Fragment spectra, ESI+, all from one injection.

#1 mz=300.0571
> 56.0495 2
> 84.0443 3
> 102.0371 4 (C4H8NS+)
> 114.0372 3
> 114.0660 1
> 126.0548 3
> 130.0498 27 (C5H8NO3+)
> 131.0532 2
> 144.0477 2
> 148.0426 100 (C5H10NO2S+)
> 149.0464 4
> 151.0866 2
> 152.0702 1
> 160.0426 47 (C6H10NO2S+)
> 161.0459 2
> 169.0974 1
> 178.0532 10 (C6H12NO3S+)
> 190.0532 26 (C7H12NO3S+)
> 191.0564 3
> 202.0533 9 (C8H12NO3S+ (CH6O3S lost))
Result: Ion C9H18NO6S2+, likely [M+H]+ of C9H17NO6S2; structure open. Eluted at 2.7 min. CE 35.

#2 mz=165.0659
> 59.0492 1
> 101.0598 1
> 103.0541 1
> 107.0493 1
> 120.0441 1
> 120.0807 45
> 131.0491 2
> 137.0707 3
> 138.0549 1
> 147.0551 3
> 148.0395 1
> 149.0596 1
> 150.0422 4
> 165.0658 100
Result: Ion C8H9N2O2+, likely [M+H]+ of C8H8N2O2; structure open. Eluted at 2.7 min. CE 35.

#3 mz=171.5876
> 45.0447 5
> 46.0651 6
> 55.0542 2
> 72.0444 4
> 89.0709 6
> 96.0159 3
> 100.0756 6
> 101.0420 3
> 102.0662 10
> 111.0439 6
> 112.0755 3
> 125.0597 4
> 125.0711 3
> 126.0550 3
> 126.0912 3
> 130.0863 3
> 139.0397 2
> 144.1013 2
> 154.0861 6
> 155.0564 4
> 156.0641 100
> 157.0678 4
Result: Unknown. Eluted at 2.7 min. CE 35.

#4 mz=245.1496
> 61.0396 1
> 72.0808 1
> 84.0443 2
> 86.0600 5 (C4H8NO+)
> 86.0964 60 (C5H12N+)
> 87.0996 4
> 88.0392 1
> 91.0543 1
> 114.0661 2
> 130.0499 4
> 132.0654 100 (C5H10NO3+)
> 133.0687 6
> 182.0267 1
> 228.0328 1
> 245.1496 5 (C11H21N2O4+ precursor)
Result: [M+H]+ of C11H20N2O4; probably CC(C)CC(N)C(=O)N1CC(O)CC1C(=O)O or a near isomer. Class: Carboxylic acids and derivatives. Eluted at 2.7 min. CE 35.
Ranked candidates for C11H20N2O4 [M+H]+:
- CC(C)CC(N)C(=O)N1CC(O)CC1C(=O)O (70%)
- isoleucyl-hydroxyproline, CCC(C)C(N)C(=O)N1CC(O)CC1C(=O)O (13%)
- other (17%)

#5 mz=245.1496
> 84.0443 2
> 86.0599 4 (C4H8NO+)
> 86.0964 61 (C5H12N+)
> 87.0997 3
> 114.0659 1
> 130.0497 3
> 132.0654 100 (C5H10NO3+)
> 133.0688 6
> 182.0269 1
> 228.0326 1
> 245.1497 3 (C11H21N2O4+ precursor)
Result: [M+H]+ of C11H20N2O4; probably CC(C)CC(N)C(=O)N1CC(O)CC1C(=O)O or a near isomer. Class: Carboxylic acids and derivatives. Eluted at 2.7 min. CE 35.
Ranked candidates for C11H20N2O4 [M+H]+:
- CC(C)CC(N)C(=O)N1CC(O)CC1C(=O)O (70%)
- isoleucyl-hydroxyproline, CCC(C)C(N)C(=O)N1CC(O)CC1C(=O)O (13%)
- other (17%)

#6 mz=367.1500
> 130.0649 11 (C9H8N+)
> 144.0808 32 (C10H10N+)
> 156.0807 27 (C11H10N+)
> 170.0595 10 (C11H8NO+)
> 184.0756 17 (C12H10NO+)
> 188.0705 32 (C11H10NO2+)
> 202.0863 30 (C12H12NO2+)
> 212.0706 8
> 228.0656 8
> 229.0972 41 (C13H13N2O2+)
> 230.0812 100 (C13H12NO3+)
> 231.0843 15
> 247.1073 19 (C13H15N2O3+)
> 254.0815 14 (C15H12NO3+)
> 258.1124 20 (C15H16NO3+)
> 276.1228 7 (C15H18NO4+ (C2H5NO3 lost))
> 284.0922 9 (C16H14NO4+ (CH9NO3 lost))
> 296.0924 9 (C17H14NO4+ (H9NO3 lost))
> 314.1019 11 (C17H16NO5+ (2 H2O + NH3 lost))
> 332.1127 33 (C17H18NO6+ (H2O + NH3 lost))
> 333.1164 8
> 350.1238 9 (C17H20NO7+ (NH3 lost))
Result: [M+H]+ of C17H22N2O7; probably 1-beta-D-Glucopyranosyl-L-tryptophan, NC(Cc1cn(C2OC(CO)C(O)C(O)C2O)c2ccccc12)C(=O)O or a near isomer. Eluted at 2.6 min. CE 35.
Ranked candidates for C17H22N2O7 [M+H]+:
- Tryptophan 2-C-mannoside, NC(Cc1c(C2OC(CO)C(O)C(O)C2O)[nH]c2ccccc12)C(=O)O (30%)
- O=C(O)C1Cc2c([nH]c3ccccc23)C(C(O)C(O)C(O)C(O)CO)N1 (12%)
- 1-beta-D-Glucopyranosyl-L-tryptophan, NC(Cc1cn(C2OC(CO)C(O)C(O)C2O)c2ccccc12)C(=O)O (10%)
- other (48%)

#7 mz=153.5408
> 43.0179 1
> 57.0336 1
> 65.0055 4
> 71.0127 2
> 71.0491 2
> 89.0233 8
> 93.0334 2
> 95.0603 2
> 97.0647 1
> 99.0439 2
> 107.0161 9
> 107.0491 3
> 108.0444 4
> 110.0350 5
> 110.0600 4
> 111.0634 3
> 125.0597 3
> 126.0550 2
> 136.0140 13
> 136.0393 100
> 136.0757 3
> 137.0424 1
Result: No annotation. Eluted at 2.7 min. CE 35.

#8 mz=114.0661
> 44.0495 12 (C2H6N+ (C2H2N2O lost))
> 70.0651 1
> 86.0712 6 (C3H8N3+ (CO lost))
> 114.0661 100 (C4H8N3O+ precursor)
Result: Ion C4H8N3O+, likely [M+H]+ of C4H7N3O; structure open. Eluted at 2.7 min. CE 35.
Ranked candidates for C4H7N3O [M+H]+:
- Creatinine, CN1CC(=O)NC1=N (36%)
- other (64%)

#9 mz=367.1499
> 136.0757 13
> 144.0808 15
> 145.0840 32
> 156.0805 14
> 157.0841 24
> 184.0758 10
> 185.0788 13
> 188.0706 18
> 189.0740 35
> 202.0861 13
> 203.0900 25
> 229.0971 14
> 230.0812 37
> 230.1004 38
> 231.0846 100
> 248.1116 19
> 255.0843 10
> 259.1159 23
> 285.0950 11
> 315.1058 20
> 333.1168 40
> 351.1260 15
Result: Tentative composition C17H23N2O7+. Eluted at 2.6 min. CE 35.

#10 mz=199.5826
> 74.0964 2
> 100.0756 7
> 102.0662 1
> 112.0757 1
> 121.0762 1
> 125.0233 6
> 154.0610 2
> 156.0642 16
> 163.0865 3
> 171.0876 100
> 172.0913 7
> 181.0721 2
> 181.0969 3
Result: No confident match or formula. Eluted at 2.7 min. CE 35.

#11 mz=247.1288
> 72.0807 100 (C4H10N+)
> 73.0840 5
> 84.0443 42 (C4H6NO+)
> 85.0477 2
> 86.0965 2
> 91.0542 11 (C7H7+)
> 112.0757 4
> 118.0862 85 (C5H12NO2+)
> 119.0895 5
> 129.0657 8 (C5H9N2O2+)
> 130.0498 30 (C5H8NO3+)
> 130.0862 2
> 136.0757 3
> 144.0475 3
> 156.1019 4
> 167.0702 2
> 184.0967 36 (C9H14NO3+ (CH5NO2 lost))
> 185.1000 4
> 194.0813 2
> 212.0915 4
> 230.1022 25 (C10H16NO5+ (NH3 lost))
> 247.1289 6 (C10H19N2O5+ precursor)
Result: Tentatively gamma-glutamylvaline, CC(C)C(NC(=O)CCC(N)C(=O)O)C(=O)O (C10H18N2O5, [M+H]+). Class: Carboxylic acids and derivatives. Eluted at 2.6 min. CE 35.
Ranked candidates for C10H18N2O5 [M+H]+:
- gamma-glutamylvaline, CC(C)C(NC(=O)CCC(N)C(=O)O)C(=O)O (69%)
- 2-amino-5-[[(1S)-1-carboxybutyl]amino]-5-oxopentanoic acid, CCCC(NC(=O)CCC(N)C(=O)O)C(=O)O (4%)
- other (27%)

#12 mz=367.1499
> 130.0651 9 (C9H8N+)
> 144.0806 25 (C10H10N+)
> 156.0808 21 (C11H10N+)
> 168.0808 6 (C12H10N+)
> 170.0598 7 (C11H8NO+)
> 184.0755 15 (C12H10NO+)
> 188.0704 30 (C11H10NO2+)
> 202.0862 25 (C12H12NO2+)
> 212.0706 7
> 228.0657 6
> 229.0971 36 (C13H13N2O2+)
> 230.0810 100 (C13H12NO3+)
> 231.0846 13
> 247.1073 16 (C13H15N2O3+)
> 254.0812 13 (C15H12NO3+)
> 258.1122 18 (C15H16NO3+)
> 276.1227 7 (C15H18NO4+ (C2H5NO3 lost))
> 284.0922 9 (C16H14NO4+ (CH9NO3 lost))
> 296.0920 6 (C17H14NO4+ (H9NO3 lost))
> 314.1020 11 (C17H16NO5+ (2 H2O + NH3 lost))
> 332.1129 25 (C17H18NO6+ (H2O + NH3 lost))
> 350.1220 9
Result: [M+H]+ of C17H22N2O7; probably 1-beta-D-Glucopyranosyl-L-tryptophan, NC(Cc1cn(C2OC(CO)C(O)C(O)C2O)c2ccccc12)C(=O)O or a near isomer. Eluted at 2.6 min. CE 35.
Ranked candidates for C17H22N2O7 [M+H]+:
- Tryptophan 2-C-mannoside, NC(Cc1c(C2OC(CO)C(O)C(O)C2O)[nH]c2ccccc12)C(=O)O (30%)
- O=C(O)C1Cc2c([nH]c3ccccc23)C(C(O)C(O)C(O)C(O)CO)N1 (12%)
- 1-beta-D-Glucopyranosyl-L-tryptophan, NC(Cc1cn(C2OC(CO)C(O)C(O)C2O)c2ccccc12)C(=O)O (10%)
- other (48%)

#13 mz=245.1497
> 61.0396 2
> 70.0650 1
> 72.0807 1
> 84.0444 3
> 86.0600 5 (C4H8NO+)
> 86.0964 68 (C5H12N+)
> 87.0999 3
> 88.0391 1
> 114.0661 2
> 116.0705 2
> 125.0346 1
> 125.0596 1
> 130.0500 4 (C5H8NO3+)
> 132.0655 100 (C5H10NO3+)
> 133.0689 6
> 146.0266 1
> 157.0430 1
> 166.0865 2
> 182.0273 2
> 200.0376 1
> 228.0325 2
> 245.1496 4 (C11H21N2O4+ precursor)
Result: Tentatively CC(C)CC(N)C(=O)N1CC(O)CC1C(=O)O or a related isomer (C11H20N2O4, [M+H]+). Eluted at 2.7 min. CE 35.
Ranked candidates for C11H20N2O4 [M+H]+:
- CC(C)CC(N)C(=O)N1CC(O)CC1C(=O)O (70%)
- isoleucyl-hydroxyproline, CCC(C)C(N)C(=O)N1CC(O)CC1C(=O)O (13%)
- other (17%)

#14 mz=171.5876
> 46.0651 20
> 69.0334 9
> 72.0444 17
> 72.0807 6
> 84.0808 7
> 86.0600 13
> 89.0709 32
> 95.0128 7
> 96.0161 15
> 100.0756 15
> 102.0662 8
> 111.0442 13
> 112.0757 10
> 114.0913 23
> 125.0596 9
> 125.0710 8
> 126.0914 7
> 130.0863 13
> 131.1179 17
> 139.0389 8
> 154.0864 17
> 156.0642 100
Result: No annotation. Eluted at 2.8 min. CE 35.

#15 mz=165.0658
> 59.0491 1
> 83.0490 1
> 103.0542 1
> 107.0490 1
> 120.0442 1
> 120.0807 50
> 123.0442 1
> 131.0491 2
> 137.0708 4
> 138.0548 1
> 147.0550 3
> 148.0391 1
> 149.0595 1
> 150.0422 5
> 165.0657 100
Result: Ion C8H9N2O2+, likely [M+H]+ of C8H8N2O2; structure open. Eluted at 2.8 min. CE 35.

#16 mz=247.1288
> 61.0396 3
> 72.0807 100 (C4H10N+)
> 73.0840 5
> 84.0443 44 (C4H6NO+)
> 91.0542 22 (C7H7+)
> 112.0758 4
> 115.0502 3
> 118.0320 3
> 118.0862 83 (C5H12NO2+)
> 119.0894 5
> 129.0658 15 (C5H9N2O2+)
> 130.0498 29 (C5H8NO3+)
> 130.0863 3
> 131.0531 3
> 144.0477 5
> 156.1019 4
> 184.0967 35 (C9H14NO3+ (CH5NO2 lost))
> 185.1001 3
> 194.0812 3
> 212.0918 4 (C10H14NO4+ (H2O + NH3 lost))
> 230.1022 25 (C10H16NO5+ (NH3 lost))
> 247.1286 7 (C10H19N2O5+ precursor)
Result: Tentatively gamma-glutamylvaline, CC(C)C(NC(=O)CCC(N)C(=O)O)C(=O)O (C10H18N2O5, [M+H]+). Eluted at 2.6 min. CE 35.
Ranked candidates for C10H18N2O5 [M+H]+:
- gamma-glutamylvaline, CC(C)C(NC(=O)CCC(N)C(=O)O)C(=O)O (68%)
- 2-amino-5-[[(1S)-1-carboxybutyl]amino]-5-oxopentanoic acid, CCCC(NC(=O)CCC(N)C(=O)O)C(=O)O (4%)
- other (28%)

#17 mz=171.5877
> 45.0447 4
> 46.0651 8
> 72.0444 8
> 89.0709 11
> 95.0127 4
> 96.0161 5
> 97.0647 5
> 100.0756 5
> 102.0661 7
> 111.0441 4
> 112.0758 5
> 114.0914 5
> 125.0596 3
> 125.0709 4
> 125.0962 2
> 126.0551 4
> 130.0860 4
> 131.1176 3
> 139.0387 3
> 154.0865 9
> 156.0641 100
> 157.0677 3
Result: No annotation. Eluted at 2.7 min. CE 35.

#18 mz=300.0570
> 56.0495 2
> 84.0443 2
> 88.0392 1
> 102.0372 4
> 114.0373 3
> 126.0547 2
> 130.0498 33 (C5H8NO3+)
> 131.0529 2
> 132.0109 1
> 144.0475 3
> 148.0426 100 (C5H10NO2S+)
> 149.0466 5
> 151.0867 1
> 160.0426 50 (C6H10NO2S+)
> 161.0463 3
> 169.0968 1
> 172.0426 1
> 178.0533 11 (C6H12NO3S+)
> 179.0813 1
> 190.0533 27 (C7H12NO3S+)
> 191.0567 2
> 202.0532 10 (C8H12NO3S+ (CH6O3S lost))
Result: Ion C9H18NO6S2+, likely [M+H]+ of C9H17NO6S2; structure open. Eluted at 2.8 min. CE 35.

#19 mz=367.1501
> 130.0652 9 (C9H8N+)
> 136.0756 7 (C8H10NO+)
> 144.0807 26 (C10H10N+)
> 156.0806 27 (C11H10N+)
> 170.0600 9 (C11H8NO+)
> 184.0756 17 (C12H10NO+)
> 188.0707 38 (C11H10NO2+)
> 202.0862 30 (C12H12NO2+)
> 212.0709 8
> 229.0973 39 (C13H13N2O2+)
> 230.0812 100 (C13H12NO3+)
> 231.0842 16
> 247.1077 16 (C13H15N2O3+)
> 254.0812 9 (C15H12NO3+)
> 258.1125 18 (C15H16NO3+)
> 276.1229 10 (C15H18NO4+ (C2H5NO3 lost))
> 284.0920 9 (C16H14NO4+ (CH9NO3 lost))
> 296.0916 9 (C17H14NO4+ (H9NO3 lost))
> 314.1027 12 (C17H16NO5+ (2 H2O + NH3 lost))
> 332.1132 30 (C17H18NO6+ (H2O + NH3 lost))
> 333.1165 7
> 350.1234 11 (C17H20NO7+ (NH3 lost))
Result: [M+H]+ of C17H22N2O7; probably 1-beta-D-Glucopyranosyl-L-tryptophan, NC(Cc1cn(C2OC(CO)C(O)C(O)C2O)c2ccccc12)C(=O)O or a near isomer. Eluted at 2.7 min. CE 35.
Ranked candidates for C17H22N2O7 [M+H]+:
- Tryptophan 2-C-mannoside, NC(Cc1c(C2OC(CO)C(O)C(O)C2O)[nH]c2ccccc12)C(=O)O (30%)
- O=C(O)C1Cc2c([nH]c3ccccc23)C(C(O)C(O)C(O)C(O)CO)N1 (12%)
- 1-beta-D-Glucopyranosyl-L-tryptophan, NC(Cc1cn(C2OC(CO)C(O)C(O)C2O)c2ccccc12)C(=O)O (10%)
- other (48%)

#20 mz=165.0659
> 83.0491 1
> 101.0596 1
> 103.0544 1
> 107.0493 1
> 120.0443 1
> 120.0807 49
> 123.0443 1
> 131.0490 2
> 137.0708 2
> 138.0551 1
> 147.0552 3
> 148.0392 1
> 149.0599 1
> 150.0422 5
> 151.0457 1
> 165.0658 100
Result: Ion C8H9N2O2+, likely [M+H]+ of C8H8N2O2; structure open. Eluted at 2.7 min. CE 35.

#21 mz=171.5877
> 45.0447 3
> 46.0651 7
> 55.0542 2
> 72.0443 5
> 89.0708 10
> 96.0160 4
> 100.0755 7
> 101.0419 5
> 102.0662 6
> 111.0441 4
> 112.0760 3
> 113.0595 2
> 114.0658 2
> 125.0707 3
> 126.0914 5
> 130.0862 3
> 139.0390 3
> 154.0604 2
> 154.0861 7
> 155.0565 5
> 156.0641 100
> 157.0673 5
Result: Not annotated. Eluted at 2.7 min. CE 35.

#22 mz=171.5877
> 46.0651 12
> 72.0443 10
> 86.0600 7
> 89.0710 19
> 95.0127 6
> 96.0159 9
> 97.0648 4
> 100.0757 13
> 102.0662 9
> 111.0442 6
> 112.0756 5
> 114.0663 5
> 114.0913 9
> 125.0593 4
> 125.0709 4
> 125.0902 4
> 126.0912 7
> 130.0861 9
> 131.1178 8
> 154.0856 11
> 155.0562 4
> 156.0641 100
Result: Unassigned. Eluted at 2.7 min. CE 35.

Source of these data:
Mass spectrometer: Thermo Orbitrap Exploris 480
Run type: pooled QC
This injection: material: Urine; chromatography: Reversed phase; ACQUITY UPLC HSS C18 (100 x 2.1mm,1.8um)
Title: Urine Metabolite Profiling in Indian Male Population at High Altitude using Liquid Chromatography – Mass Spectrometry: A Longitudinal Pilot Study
